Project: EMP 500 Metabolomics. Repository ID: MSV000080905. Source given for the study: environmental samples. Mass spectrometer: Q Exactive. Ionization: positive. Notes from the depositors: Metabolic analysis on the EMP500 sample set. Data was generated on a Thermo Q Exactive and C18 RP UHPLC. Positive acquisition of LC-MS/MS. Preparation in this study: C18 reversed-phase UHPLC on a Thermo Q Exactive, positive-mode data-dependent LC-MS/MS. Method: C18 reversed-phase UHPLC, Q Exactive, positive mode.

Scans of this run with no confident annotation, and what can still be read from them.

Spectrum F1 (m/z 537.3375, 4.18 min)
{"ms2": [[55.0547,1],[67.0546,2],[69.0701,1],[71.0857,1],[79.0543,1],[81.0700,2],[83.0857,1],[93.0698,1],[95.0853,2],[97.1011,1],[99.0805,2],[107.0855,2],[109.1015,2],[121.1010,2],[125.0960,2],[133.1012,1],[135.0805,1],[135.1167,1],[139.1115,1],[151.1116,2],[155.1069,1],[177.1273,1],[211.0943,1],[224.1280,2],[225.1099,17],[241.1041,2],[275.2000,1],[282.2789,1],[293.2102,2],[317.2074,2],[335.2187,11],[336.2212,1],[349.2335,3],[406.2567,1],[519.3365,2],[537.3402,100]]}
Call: Tentative composition C28H50NaO8+.
Annotated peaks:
- 55.0547: C4H7+
- 67.0546: C5H7+
- 69.0701: C5H9+
- 71.0857: C5H11+
- 79.0543: C6H7+
- 81.0700: C6H9+
- 83.0857: C6H11+
- 93.0698: C7H9+
- 95.0853: C7H11+
- 97.1011: C7H13+
- 99.0805: C6H11O+
- 107.0855: C8H11+
- 109.1015: C8H13+
- 121.1010: C9H13+
- 125.0960: C8H13O+
- 133.1012: C10H13+
- 135.0805: C9H11O+
- 135.1167: C10H15+
- 139.1115: C9H15O+
- 151.1116: C10H15O+
- 155.1069: C9H15O2+
- 177.1273: C12H17O+
- 211.0943: C9H16NaO4+
- 225.1099: C10H18NaO4+
- 241.1041: C10H18NaO5+
- 275.2000: C18H27O2+
- 317.2074: C18H30NaO3+
- 335.2187: C18H32NaO4+
- 349.2335: C19H34NaO4+
- 537.3402: C28H50NaO8+ (precursor)

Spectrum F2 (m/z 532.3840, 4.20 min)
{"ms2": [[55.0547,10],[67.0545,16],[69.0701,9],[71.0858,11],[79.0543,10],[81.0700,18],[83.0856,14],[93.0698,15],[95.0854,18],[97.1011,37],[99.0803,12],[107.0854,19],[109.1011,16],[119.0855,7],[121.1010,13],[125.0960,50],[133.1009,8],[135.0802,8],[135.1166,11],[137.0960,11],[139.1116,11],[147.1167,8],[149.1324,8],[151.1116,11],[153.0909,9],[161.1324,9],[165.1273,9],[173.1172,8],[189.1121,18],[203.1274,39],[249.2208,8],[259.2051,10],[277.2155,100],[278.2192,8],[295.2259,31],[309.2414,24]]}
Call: Likely formula C28H50O8 ([M+NH4]+, ion C28H54NO8+).
Annotated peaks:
- 55.0547: C4H7+
- 67.0545: C5H7+
- 69.0701: C5H9+
- 71.0858: C5H11+
- 79.0543: C6H7+
- 81.0700: C6H9+
- 83.0856: C6H11+
- 93.0698: C7H9+
- 95.0854: C7H11+
- 97.1011: C7H13+
- 99.0803: C6H11O+
- 107.0854: C8H11+
- 109.1011: C8H13+
- 119.0855: C9H11+
- 121.1010: C9H13+
- 125.0960: C8H13O+
- 133.1009: C10H13+
- 135.0802: C9H11O+
- 135.1166: C10H15+
- 137.0960: C9H13O+
- 139.1116: C9H15O+
- 147.1167: C11H15+
- 149.1324: C11H17+
- 151.1116: C10H15O+
- 153.0909: C9H13O2+
- 161.1324: C12H17+
- 165.1273: C11H17O+
- 173.1172: C9H17O3+
- 189.1121: C9H17O4+
- 203.1274: C10H19O4+
- 249.2208: C17H29O+
- 259.2051: C18H27O+
- 277.2155: C18H29O2+
- 295.2259: C18H31O3+
- 309.2414: C19H33O3+

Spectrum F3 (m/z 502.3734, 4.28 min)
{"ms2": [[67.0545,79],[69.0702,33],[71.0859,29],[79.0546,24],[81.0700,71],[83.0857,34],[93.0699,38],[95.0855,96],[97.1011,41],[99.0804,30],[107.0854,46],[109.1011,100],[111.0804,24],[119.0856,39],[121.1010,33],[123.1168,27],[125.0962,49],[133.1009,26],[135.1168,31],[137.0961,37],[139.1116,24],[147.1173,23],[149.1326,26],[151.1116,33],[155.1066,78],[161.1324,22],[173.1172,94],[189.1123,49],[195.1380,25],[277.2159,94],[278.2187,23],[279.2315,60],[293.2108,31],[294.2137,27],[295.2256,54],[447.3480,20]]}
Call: Tentative composition C27H52NO7+. This scan alone may not settle the call.
Annotated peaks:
- 67.0545: C5H7+
- 69.0702: C5H9+
- 71.0859: C5H11+
- 79.0546: C6H7+
- 81.0700: C6H9+
- 83.0857: C6H11+
- 93.0699: C7H9+
- 95.0855: C7H11+
- 97.1011: C7H13+
- 99.0804: C6H11O+
- 107.0854: C8H11+
- 109.1011: C8H13+
- 111.0804: C7H11O+
- 119.0856: C9H11+
- 121.1010: C9H13+
- 123.1168: C9H15+
- 125.0962: C8H13O+
- 133.1009: C10H13+
- 135.1168: C10H15+
- 137.0961: C9H13O+
- 139.1116: C9H15O+
- 147.1173: C11H15+
- 149.1326: C11H17+
- 151.1116: C10H15O+
- 155.1066: C9H15O2+
- 161.1324: C12H17+
- 173.1172: C9H17O3+
- 189.1123: C9H17O4+
- 195.1380: C12H19O2+
- 279.2315: C18H31O2+
- 295.2256: C18H31O3+

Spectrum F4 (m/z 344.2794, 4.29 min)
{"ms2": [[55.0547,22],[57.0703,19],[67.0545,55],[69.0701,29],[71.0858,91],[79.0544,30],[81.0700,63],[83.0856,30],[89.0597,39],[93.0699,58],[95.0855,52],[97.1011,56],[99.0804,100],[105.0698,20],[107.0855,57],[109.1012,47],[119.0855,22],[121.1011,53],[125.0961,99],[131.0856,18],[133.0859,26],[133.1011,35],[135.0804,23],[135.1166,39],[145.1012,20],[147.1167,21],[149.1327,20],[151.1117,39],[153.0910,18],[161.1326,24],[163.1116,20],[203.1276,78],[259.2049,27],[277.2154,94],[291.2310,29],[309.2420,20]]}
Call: Likely formula C19H34O4 ([M+NH4]+, ion C19H38NO4+). Class: Fatty Acyls.
Annotated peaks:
- 55.0547: C4H7+
- 57.0703: C4H9+
- 67.0545: C5H7+
- 69.0701: C5H9+
- 71.0858: C5H11+
- 79.0544: C6H7+
- 81.0700: C6H9+
- 83.0856: C6H11+
- 93.0699: C7H9+
- 95.0855: C7H11+
- 97.1011: C7H13+
- 99.0804: C6H11O+
- 105.0698: C8H9+
- 107.0855: C8H11+
- 109.1012: C8H13+
- 119.0855: C9H11+
- 121.1011: C9H13+
- 125.0961: C8H13O+
- 131.0856: C10H11+
- 133.1011: C10H13+
- 135.0804: C9H11O+
- 135.1166: C10H15+
- 145.1012: C11H13+
- 147.1167: C11H15+
- 149.1327: C11H17+
- 151.1117: C10H15O+
- 153.0910: C9H13O2+
- 161.1326: C12H17+
- 163.1116: C11H15O+
- 203.1276: C10H19O4+
- 259.2049: C18H27O+
- 277.2154: C18H29O2+
- 291.2310: C19H31O2+
- 309.2420: C19H33O3+

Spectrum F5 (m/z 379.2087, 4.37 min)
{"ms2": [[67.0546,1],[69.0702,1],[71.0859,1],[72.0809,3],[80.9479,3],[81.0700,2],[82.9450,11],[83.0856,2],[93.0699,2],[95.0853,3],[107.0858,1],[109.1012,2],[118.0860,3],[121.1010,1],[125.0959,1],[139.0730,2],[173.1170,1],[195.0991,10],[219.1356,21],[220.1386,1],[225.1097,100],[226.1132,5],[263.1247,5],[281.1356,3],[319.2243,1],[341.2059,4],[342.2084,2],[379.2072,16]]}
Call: Tentative composition C19H32NaO6+. This scan alone may not settle the call.
Annotated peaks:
- 195.0991: C9H16NaO3+
- 219.1356: C12H20NaO2+
- 225.1097: C10H18NaO4+
- 263.1247: C13H20NaO4+
- 379.2072: C19H32NaO6+ (precursor)

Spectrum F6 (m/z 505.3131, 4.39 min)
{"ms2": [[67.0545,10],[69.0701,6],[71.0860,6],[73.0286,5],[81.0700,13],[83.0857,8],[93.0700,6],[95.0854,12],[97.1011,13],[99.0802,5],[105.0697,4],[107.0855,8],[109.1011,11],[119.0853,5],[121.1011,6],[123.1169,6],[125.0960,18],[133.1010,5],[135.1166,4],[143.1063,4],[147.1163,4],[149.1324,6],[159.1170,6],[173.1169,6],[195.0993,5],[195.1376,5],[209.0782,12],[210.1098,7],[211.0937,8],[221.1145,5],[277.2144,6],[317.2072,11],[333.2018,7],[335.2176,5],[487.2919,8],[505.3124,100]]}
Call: Tentatively CCCCCCCCCCOCCOCCOCCOCCOCCOCCOCCO or a related isomer (C24H50O8, [M+K]+). Class: Organooxygen compounds. This ion alone may not settle the call.
Annotated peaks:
- 67.0545: C5H7+
- 69.0701: C5H9+
- 71.0860: C5H11+
- 73.0286: C3H5O2+
- 81.0700: C6H9+
- 83.0857: C6H11+
- 93.0700: C7H9+
- 95.0854: C7H11+
- 97.1011: C7H13+
- 99.0802: C6H11O+
- 105.0697: C8H9+
- 107.0855: C8H11+
- 109.1011: C8H13+
- 119.0853: C9H11+
- 121.1011: C9H13+
- 123.1169: C9H15+
- 125.0960: C8H13O+
- 133.1010: C10H13+
- 135.1166: C10H15+
- 143.1063: C8H15O2+
- 147.1163: C11H15+
- 149.1324: C11H17+
- 159.1170: C12H15+
- 173.1169: C9H17O3+
- 195.1376: C12H19O2+
- 277.2144: C18H29O2+
- 505.3124: C24H50KO8+ (precursor)

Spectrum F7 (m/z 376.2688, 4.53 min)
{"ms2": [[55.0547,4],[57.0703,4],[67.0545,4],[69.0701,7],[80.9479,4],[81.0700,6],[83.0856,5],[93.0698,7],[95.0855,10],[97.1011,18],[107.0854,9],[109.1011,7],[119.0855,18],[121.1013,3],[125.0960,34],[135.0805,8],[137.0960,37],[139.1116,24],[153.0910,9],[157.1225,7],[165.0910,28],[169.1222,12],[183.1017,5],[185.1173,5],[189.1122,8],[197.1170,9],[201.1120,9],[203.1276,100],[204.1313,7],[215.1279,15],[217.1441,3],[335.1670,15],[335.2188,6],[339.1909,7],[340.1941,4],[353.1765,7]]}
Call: Likely formula C19H34O6 ([M+NH4]+, ion C19H38NO6+).
Annotated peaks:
- 55.0547: C4H7+
- 57.0703: C4H9+
- 67.0545: C5H7+
- 69.0701: C5H9+
- 81.0700: C6H9+
- 83.0856: C6H11+
- 93.0698: C7H9+
- 95.0855: C7H11+
- 97.1011: C7H13+
- 107.0854: C8H11+
- 109.1011: C8H13+
- 119.0855: C9H11+
- 125.0960: C8H13O+
- 135.0805: C9H11O+
- 137.0960: C9H13O+
- 139.1116: C9H15O+
- 153.0910: C9H13O2+
- 157.1225: C9H17O2+
- 165.0910: C10H13O2+
- 169.1222: C10H17O2+
- 183.1017: C10H15O3+
- 185.1173: C10H17O3+
- 189.1122: C9H17O4+
- 197.1170: C11H17O3+
- 201.1120: C10H17O4+
- 203.1276: C10H19O4+
- 215.1279: C11H19O4+

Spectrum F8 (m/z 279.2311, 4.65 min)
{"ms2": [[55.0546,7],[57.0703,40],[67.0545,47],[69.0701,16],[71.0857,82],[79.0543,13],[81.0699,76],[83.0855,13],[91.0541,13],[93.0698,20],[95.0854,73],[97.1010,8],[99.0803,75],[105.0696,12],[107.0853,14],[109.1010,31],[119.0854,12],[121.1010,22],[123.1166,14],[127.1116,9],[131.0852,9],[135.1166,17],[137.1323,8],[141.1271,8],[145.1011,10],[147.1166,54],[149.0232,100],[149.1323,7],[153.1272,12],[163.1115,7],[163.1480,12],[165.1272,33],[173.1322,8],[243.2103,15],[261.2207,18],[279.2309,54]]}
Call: The ion is C18H31O2+. Class: Fatty Acyls.
Annotated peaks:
- 55.0546: C4H7+
- 57.0703: C4H9+
- 67.0545: C5H7+
- 69.0701: C5H9+
- 71.0857: C5H11+
- 79.0543: C6H7+
- 81.0699: C6H9+
- 83.0855: C6H11+
- 91.0541: C7H7+
- 93.0698: C7H9+
- 95.0854: C7H11+
- 97.1010: C7H13+
- 99.0803: C6H11O+
- 105.0696: C8H9+
- 107.0853: C8H11+
- 109.1010: C8H13+
- 119.0854: C9H11+
- 121.1010: C9H13+
- 123.1166: C9H15+
- 127.1116: C8H15O+
- 131.0852: C10H11+
- 135.1166: C10H15+
- 137.1323: C10H17+
- 141.1271: C9H17O+
- 145.1011: C11H13+
- 147.1166: C11H15+
- 149.1323: C11H17+
- 153.1272: C10H17O+
- 163.1115: C11H15O+
- 163.1480: C12H19+
- 165.1272: C11H17O+
- 243.2103: C18H27+
- 261.2207: C18H29O+
- 279.2309: C18H31O2+ (precursor)

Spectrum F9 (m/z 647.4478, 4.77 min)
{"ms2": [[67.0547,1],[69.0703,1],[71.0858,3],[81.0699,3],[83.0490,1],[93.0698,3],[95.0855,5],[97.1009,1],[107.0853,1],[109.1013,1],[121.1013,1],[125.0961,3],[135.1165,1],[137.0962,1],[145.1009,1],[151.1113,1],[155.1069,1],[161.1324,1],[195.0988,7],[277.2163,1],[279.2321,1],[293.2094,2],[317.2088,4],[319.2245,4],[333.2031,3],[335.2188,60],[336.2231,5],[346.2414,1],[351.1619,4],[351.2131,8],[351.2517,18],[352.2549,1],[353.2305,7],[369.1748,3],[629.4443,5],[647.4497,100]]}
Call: Tentative composition C36H64NaO8+. This scan alone may not settle the call.
Annotated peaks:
- 71.0858: C5H11+
- 81.0699: C6H9+
- 93.0698: C7H9+
- 95.0855: C7H11+
- 125.0961: C8H13O+
- 195.0988: C9H16NaO3+
- 317.2088: C18H30NaO3+
- 319.2245: C18H32NaO3+
- 333.2031: C18H30NaO4+
- 335.2188: C18H32NaO4+
- 351.2131: C18H32NaO5+
- 647.4497: C36H64NaO8+ (precursor)

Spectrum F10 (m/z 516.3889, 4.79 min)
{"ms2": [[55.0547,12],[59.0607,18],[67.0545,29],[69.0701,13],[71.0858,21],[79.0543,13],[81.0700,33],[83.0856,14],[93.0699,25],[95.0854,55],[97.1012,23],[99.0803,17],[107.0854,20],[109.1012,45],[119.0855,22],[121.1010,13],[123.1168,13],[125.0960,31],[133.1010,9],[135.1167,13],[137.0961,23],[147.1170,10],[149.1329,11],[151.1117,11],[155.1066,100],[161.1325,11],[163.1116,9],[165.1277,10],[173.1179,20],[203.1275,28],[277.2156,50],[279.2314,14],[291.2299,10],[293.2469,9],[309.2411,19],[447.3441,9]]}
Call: Likely formula C28H50O7 ([M+NH4]+, ion C28H54NO7+).
Annotated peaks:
- 55.0547: C4H7+
- 67.0545: C5H7+
- 69.0701: C5H9+
- 71.0858: C5H11+
- 79.0543: C6H7+
- 81.0700: C6H9+
- 83.0856: C6H11+
- 93.0699: C7H9+
- 95.0854: C7H11+
- 97.1012: C7H13+
- 99.0803: C6H11O+
- 107.0854: C8H11+
- 109.1012: C8H13+
- 119.0855: C9H11+
- 121.1010: C9H13+
- 123.1168: C9H15+
- 125.0960: C8H13O+
- 133.1010: C10H13+
- 135.1167: C10H15+
- 137.0961: C9H13O+
- 147.1170: C11H15+
- 149.1329: C11H17+
- 151.1117: C10H15O+
- 155.1066: C9H15O2+
- 161.1325: C12H17+
- 163.1116: C11H15O+
- 165.1277: C11H17O+
- 173.1179: C9H17O3+
- 203.1275: C10H19O4+
- 277.2156: C18H29O2+
- 279.2314: C18H31O2+
- 293.2469: C19H33O2+
- 309.2411: C19H33O3+

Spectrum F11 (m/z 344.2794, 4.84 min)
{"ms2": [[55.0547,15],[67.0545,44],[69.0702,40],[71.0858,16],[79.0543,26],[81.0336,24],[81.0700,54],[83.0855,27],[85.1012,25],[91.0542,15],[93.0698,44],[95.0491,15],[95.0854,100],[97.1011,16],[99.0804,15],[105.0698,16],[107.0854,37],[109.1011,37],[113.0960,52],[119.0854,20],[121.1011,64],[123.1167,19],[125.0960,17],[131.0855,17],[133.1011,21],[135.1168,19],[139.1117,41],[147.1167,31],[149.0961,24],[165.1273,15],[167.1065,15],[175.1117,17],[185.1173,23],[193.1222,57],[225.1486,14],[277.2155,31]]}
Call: Likely formula C19H34O4 ([M+NH4]+, ion C19H38NO4+).
Annotated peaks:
- 55.0547: C4H7+
- 67.0545: C5H7+
- 69.0702: C5H9+
- 71.0858: C5H11+
- 79.0543: C6H7+
- 81.0336: C5H5O+
- 81.0700: C6H9+
- 83.0855: C6H11+
- 85.1012: C6H13+
- 91.0542: C7H7+
- 93.0698: C7H9+
- 95.0491: C6H7O+
- 95.0854: C7H11+
- 97.1011: C7H13+
- 99.0804: C6H11O+
- 105.0698: C8H9+
- 107.0854: C8H11+
- 109.1011: C8H13+
- 113.0960: C7H13O+
- 119.0854: C9H11+
- 121.1011: C9H13+
- 123.1167: C9H15+
- 125.0960: C8H13O+
- 131.0855: C10H11+
- 133.1011: C10H13+
- 135.1168: C10H15+
- 139.1117: C9H15O+
- 147.1167: C11H15+
- 149.0961: C10H13O+
- 165.1273: C11H17O+
- 167.1065: C10H15O2+
- 175.1117: C12H15O+
- 185.1173: C10H17O3+
- 277.2155: C18H29O2+

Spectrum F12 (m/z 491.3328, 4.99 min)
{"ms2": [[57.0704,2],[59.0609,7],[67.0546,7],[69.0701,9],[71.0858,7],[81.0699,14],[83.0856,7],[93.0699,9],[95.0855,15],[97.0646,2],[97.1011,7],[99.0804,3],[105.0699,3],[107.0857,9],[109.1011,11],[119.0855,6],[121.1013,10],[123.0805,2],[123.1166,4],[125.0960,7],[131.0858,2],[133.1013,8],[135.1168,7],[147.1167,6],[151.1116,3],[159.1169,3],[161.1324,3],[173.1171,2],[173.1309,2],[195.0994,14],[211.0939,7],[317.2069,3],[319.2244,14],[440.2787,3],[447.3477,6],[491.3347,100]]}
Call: By mass alone: 161.1324 C12H17+, 159.1169 C12H15+, 147.1167 C11H15+, 135.1168 C10H15+, 133.1013 C10H13+, 131.0858 C10H11+, 123.1166 C9H15+, 121.1013 C9H13+, 119.0855 C9H11+, 109.1011 C8H13+, 107.0857 C8H11+, 105.0699 C8H9+, 97.1011 C7H13+, 95.0855 C7H11+, 93.0699 C7H9+, 83.0856 C6H11+, 81.0699 C6H9+, 71.0858 C5H11+, 69.0701 C5H9+, 67.0546 C5H7+, 59.0609 C2H7N2+, 57.0704 C4H9+. No confident formula. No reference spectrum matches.

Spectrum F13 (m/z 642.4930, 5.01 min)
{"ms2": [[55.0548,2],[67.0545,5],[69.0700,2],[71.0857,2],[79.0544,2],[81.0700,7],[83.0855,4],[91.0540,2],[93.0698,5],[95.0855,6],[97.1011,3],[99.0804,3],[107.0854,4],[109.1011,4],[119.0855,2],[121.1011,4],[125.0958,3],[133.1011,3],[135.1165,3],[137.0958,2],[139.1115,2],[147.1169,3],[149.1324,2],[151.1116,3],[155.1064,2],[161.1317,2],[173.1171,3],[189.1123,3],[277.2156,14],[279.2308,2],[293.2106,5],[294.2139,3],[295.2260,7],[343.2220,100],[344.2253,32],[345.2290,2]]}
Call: The ion is C36H68NO8+. This ion alone may not settle the call. Much of the strong signal is not assigned to this ion.

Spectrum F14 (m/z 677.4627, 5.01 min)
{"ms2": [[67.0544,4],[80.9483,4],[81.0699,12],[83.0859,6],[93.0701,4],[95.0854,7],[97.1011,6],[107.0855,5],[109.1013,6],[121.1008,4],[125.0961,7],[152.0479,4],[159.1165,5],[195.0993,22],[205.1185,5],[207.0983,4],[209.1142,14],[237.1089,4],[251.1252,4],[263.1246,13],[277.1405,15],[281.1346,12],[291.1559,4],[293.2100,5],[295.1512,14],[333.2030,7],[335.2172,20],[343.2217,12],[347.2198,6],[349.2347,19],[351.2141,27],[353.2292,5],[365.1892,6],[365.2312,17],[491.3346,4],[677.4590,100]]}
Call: By mass alone: 159.1165 C12H15+, 121.1008 C9H13+, 109.1013 C8H13+, 107.0855 C8H11+, 97.1011 C7H13+, 95.0854 C7H11+, 93.0701 C7H9+, 83.0859 C6H11+, 81.0699 C6H9+, 67.0544 C5H7+. No confident formula. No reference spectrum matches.

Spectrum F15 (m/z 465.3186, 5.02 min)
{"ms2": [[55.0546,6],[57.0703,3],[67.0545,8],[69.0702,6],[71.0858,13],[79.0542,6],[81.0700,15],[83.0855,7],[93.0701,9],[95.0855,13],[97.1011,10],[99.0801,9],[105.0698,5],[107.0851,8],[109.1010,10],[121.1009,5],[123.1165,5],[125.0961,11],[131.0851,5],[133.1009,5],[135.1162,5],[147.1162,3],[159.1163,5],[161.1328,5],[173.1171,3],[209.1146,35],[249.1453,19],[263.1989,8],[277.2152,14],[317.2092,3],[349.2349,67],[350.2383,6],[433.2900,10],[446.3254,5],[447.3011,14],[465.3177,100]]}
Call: Tentative composition C27H45O6+. This ion alone may not settle the call.
